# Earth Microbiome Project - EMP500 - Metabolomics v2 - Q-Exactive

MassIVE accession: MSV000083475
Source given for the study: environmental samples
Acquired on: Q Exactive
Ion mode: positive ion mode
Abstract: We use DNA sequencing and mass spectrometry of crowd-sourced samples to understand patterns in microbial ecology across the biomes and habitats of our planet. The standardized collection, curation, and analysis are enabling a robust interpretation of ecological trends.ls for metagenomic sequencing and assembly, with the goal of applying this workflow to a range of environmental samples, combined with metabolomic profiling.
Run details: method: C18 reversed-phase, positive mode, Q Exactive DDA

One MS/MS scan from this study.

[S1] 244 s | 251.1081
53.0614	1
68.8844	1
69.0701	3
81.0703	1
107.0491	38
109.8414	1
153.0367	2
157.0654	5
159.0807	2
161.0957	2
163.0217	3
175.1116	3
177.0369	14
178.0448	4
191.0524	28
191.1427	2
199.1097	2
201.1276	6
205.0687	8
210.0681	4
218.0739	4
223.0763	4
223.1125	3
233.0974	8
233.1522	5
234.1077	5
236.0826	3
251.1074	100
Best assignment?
Neutral losses: H2O to 233.0974, C2H4 to 223.0763. Small ions: 107.0491 C7H7O+, 69.0701 C5H9+.
